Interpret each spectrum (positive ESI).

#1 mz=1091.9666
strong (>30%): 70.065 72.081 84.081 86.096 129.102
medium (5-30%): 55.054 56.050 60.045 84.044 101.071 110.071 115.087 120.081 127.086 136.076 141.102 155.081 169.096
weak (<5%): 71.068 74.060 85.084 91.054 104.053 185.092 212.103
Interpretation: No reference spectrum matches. No formula scored well. Fragments with one fitting formula: 136.076 C8H10NO+, 110.071 C5H8N3+, 86.096 C5H12N+, 84.081 C5H10N+, 84.044 C4H6NO+, 72.081 C4H10N+, 70.065 C4H8N+, 56.050 C3H6N+. Commonly read as 136.076 (tyrosine immonium), 86.096 (leucine or isoleucine immonium), 84.081 (lysine or pipecolate immonium), though other structures fit. Eluted at 334 s.

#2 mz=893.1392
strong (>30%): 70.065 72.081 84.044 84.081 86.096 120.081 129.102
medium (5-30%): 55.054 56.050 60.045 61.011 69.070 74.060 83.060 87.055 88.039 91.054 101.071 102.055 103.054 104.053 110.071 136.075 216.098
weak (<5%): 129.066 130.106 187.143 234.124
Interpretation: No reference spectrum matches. No formula scored well. Fragments with one fitting formula: 136.075 C8H10NO+, 110.071 C5H8N3+, 86.096 C5H12N+, 84.081 C5H10N+, 84.044 C4H6NO+, 72.081 C4H10N+, 70.065 C4H8N+, 56.050 C3H6N+. Commonly read as 136.075 (tyrosine immonium), 110.071 (histidine immonium), 86.096 (leucine or isoleucine immonium), though other structures fit. Eluted at 333 s.

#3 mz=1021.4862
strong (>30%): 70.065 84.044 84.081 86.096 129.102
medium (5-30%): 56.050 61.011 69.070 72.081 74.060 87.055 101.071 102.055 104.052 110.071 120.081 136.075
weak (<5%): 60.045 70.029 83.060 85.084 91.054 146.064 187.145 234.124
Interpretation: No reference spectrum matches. No formula scored well. Fragments with one fitting formula: 110.071 C5H8N3+, 86.096 C5H12N+, 84.081 C5H10N+, 84.044 C4H6NO+, 74.060 C3H8NO+, 72.081 C4H10N+, 70.065 C4H8N+, 56.050 C3H6N+. Commonly read as 110.071 (histidine immonium), 86.096 (leucine or isoleucine immonium), 84.081 (lysine or pipecolate immonium), though other structures fit. Eluted at 340 s.

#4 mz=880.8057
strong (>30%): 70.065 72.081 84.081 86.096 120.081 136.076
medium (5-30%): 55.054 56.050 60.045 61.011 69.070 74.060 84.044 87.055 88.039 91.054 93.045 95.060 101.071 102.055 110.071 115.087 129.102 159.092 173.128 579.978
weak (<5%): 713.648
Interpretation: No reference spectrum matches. No formula scored well. Fragments with one fitting formula: 136.076 C8H10NO+, 110.071 C5H8N3+, 91.054 C7H7+, 86.096 C5H12N+, 84.081 C5H10N+, 84.044 C4H6NO+, 72.081 C4H10N+, 70.065 C4H8N+. Commonly read as 136.076 (tyrosine immonium), 110.071 (histidine immonium), 91.054 (benzyl or tropylium), though other structures fit. Eluted at 336 s.

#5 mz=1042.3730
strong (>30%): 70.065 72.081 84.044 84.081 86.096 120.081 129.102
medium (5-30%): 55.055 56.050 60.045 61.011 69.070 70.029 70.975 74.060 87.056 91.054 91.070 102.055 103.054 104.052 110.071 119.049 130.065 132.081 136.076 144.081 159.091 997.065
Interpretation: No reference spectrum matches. No formula scored well. Fragments with one fitting formula: 136.076 C8H10NO+, 110.071 C5H8N3+, 86.096 C5H12N+, 84.081 C5H10N+, 84.044 C4H6NO+, 72.081 C4H10N+, 70.065 C4H8N+, 56.050 C3H6N+. Commonly read as 136.076 (tyrosine immonium), 110.071 (histidine immonium), 86.096 (leucine or isoleucine immonium), though other structures fit. Eluted at 344 s.

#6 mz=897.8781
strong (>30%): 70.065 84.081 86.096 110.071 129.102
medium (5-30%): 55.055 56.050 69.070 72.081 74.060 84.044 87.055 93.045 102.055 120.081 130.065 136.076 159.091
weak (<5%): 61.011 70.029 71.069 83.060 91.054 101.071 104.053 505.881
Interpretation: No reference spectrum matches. No formula scored well. Fragments with one fitting formula: 110.071 C5H8N3+, 102.055 C4H8NO2+, 86.096 C5H12N+, 84.081 C5H10N+, 84.044 C4H6NO+, 72.081 C4H10N+, 70.065 C4H8N+, 56.050 C3H6N+. Commonly read as 110.071 (histidine immonium), 86.096 (leucine or isoleucine immonium), 84.081 (lysine or pipecolate immonium), though other structures fit. Eluted at 343 s.

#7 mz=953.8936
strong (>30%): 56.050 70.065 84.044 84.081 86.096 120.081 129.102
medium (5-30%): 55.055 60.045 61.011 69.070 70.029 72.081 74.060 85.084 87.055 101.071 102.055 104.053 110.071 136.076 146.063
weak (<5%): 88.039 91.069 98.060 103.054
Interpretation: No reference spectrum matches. No formula scored well. Fragments with one fitting formula: 136.076 C8H10NO+, 110.071 C5H8N3+, 86.096 C5H12N+, 84.081 C5H10N+, 84.044 C4H6NO+, 72.081 C4H10N+, 70.065 C4H8N+, 56.050 C3H6N+. Commonly read as 136.076 (tyrosine immonium), 110.071 (histidine immonium), 86.096 (leucine or isoleucine immonium), though other structures fit. Eluted at 336 s.

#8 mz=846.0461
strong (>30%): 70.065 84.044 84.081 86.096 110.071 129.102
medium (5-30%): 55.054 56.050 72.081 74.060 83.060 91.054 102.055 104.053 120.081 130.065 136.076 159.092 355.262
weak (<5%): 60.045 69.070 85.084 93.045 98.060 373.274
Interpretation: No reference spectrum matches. No formula scored well. Fragments with one fitting formula: 136.076 C8H10NO+, 110.071 C5H8N3+, 86.096 C5H12N+, 84.081 C5H10N+, 84.044 C4H6NO+, 72.081 C4H10N+, 70.065 C4H8N+, 56.050 C3H6N+. Commonly read as 110.071 (histidine immonium), 86.096 (leucine or isoleucine immonium), 84.081 (lysine or pipecolate immonium), though other structures fit. Eluted at 344 s.

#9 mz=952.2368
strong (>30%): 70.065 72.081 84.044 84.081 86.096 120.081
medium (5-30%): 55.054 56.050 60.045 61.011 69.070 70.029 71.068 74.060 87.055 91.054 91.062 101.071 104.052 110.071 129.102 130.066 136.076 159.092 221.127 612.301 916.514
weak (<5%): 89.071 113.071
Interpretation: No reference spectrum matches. No formula scored well. Fragments with one fitting formula: 136.076 C8H10NO+, 110.071 C5H8N3+, 86.096 C5H12N+, 84.081 C5H10N+, 84.044 C4H6NO+, 72.081 C4H10N+, 70.065 C4H8N+, 56.050 C3H6N+. Commonly read as 136.076 (tyrosine immonium), 110.071 (histidine immonium), 86.096 (leucine or isoleucine immonium), though other structures fit. Eluted at 338 s.

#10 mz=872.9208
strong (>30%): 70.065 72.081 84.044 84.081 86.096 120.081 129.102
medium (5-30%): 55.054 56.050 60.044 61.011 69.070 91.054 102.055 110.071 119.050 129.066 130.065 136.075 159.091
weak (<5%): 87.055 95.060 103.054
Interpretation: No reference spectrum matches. No formula scored well. Fragments with one fitting formula: 136.075 C8H10NO+, 110.071 C5H8N3+, 86.096 C5H12N+, 84.081 C5H10N+, 84.044 C4H6NO+, 72.081 C4H10N+, 70.065 C4H8N+, 56.050 C3H6N+. Commonly read as 136.075 (tyrosine immonium), 110.071 (histidine immonium), 86.096 (leucine or isoleucine immonium), though other structures fit. Eluted at 335 s.

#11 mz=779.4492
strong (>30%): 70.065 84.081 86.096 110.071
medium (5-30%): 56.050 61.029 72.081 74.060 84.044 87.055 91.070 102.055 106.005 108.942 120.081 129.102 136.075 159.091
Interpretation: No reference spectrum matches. No formula scored well. Fragments with one fitting formula: 136.075 C8H10NO+, 110.071 C5H8N3+, 86.096 C5H12N+, 84.081 C5H10N+, 84.044 C4H6NO+, 72.081 C4H10N+, 70.065 C4H8N+, 56.050 C3H6N+. Commonly read as 136.075 (tyrosine immonium), 110.071 (histidine immonium), 86.096 (leucine or isoleucine immonium), though other structures fit. Eluted at 339 s.

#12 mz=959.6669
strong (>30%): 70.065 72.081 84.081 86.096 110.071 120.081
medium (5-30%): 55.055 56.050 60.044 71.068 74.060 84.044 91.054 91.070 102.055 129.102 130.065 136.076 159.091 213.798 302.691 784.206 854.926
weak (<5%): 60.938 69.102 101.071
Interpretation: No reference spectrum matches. No formula scored well. Fragments with one fitting formula: 136.076 C8H10NO+, 110.071 C5H8N3+, 86.096 C5H12N+, 84.081 C5H10N+, 84.044 C4H6NO+, 72.081 C4H10N+, 70.065 C4H8N+, 56.050 C3H6N+. Commonly read as 136.076 (tyrosine immonium), 110.071 (histidine immonium), 86.096 (leucine or isoleucine immonium), though other structures fit. Eluted at 341 s.

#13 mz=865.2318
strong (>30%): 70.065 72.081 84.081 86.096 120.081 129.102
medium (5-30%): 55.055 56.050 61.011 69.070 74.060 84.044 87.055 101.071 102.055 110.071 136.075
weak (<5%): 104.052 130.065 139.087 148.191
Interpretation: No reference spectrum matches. No formula scored well. Fragments with one fitting formula: 136.075 C8H10NO+, 110.071 C5H8N3+, 86.096 C5H12N+, 84.081 C5H10N+, 84.044 C4H6NO+, 72.081 C4H10N+, 70.065 C4H8N+, 56.050 C3H6N+. Commonly read as 136.075 (tyrosine immonium), 110.071 (histidine immonium), 86.096 (leucine or isoleucine immonium), though other structures fit. Eluted at 339 s.

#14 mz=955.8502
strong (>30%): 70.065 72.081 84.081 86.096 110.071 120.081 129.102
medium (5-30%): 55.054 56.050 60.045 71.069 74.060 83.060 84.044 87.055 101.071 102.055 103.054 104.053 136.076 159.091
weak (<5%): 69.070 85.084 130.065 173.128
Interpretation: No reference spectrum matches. No formula scored well. Fragments with one fitting formula: 136.076 C8H10NO+, 110.071 C5H8N3+, 86.096 C5H12N+, 84.081 C5H10N+, 84.044 C4H6NO+, 72.081 C4H10N+, 70.065 C4H8N+, 56.050 C3H6N+. Commonly read as 110.071 (histidine immonium), 86.096 (leucine or isoleucine immonium), 84.081 (lysine or pipecolate immonium), though other structures fit. Eluted at 348 s.

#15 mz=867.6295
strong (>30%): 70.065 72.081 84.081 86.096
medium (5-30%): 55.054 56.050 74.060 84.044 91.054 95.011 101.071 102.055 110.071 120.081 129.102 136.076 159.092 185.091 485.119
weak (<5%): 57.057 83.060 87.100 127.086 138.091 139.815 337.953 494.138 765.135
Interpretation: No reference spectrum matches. No formula scored well. Fragments with one fitting formula: 136.076 C8H10NO+, 110.071 C5H8N3+, 86.096 C5H12N+, 84.081 C5H10N+, 84.044 C4H6NO+, 72.081 C4H10N+, 70.065 C4H8N+, 56.050 C3H6N+. Commonly read as 110.071 (histidine immonium), 86.096 (leucine or isoleucine immonium), 84.081 (lysine or pipecolate immonium), though other structures fit. Eluted at 339 s.

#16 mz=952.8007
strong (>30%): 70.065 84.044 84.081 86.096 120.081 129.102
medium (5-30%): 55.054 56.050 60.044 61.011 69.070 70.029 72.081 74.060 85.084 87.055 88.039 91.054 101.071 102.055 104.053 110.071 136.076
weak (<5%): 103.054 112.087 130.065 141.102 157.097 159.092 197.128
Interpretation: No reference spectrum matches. No formula scored well. Fragments with one fitting formula: 136.076 C8H10NO+, 110.071 C5H8N3+, 86.096 C5H12N+, 84.081 C5H10N+, 84.044 C4H6NO+, 72.081 C4H10N+, 70.065 C4H8N+, 56.050 C3H6N+. Commonly read as 136.076 (tyrosine immonium), 110.071 (histidine immonium), 86.096 (leucine or isoleucine immonium), though other structures fit. Eluted at 345 s.

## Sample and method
Sample origin: Mus musculus
Instrument: Q Exactive
Run details: material: liver; extract: 70% methanol
Project: BAAT knockout mouse metabolome
Repository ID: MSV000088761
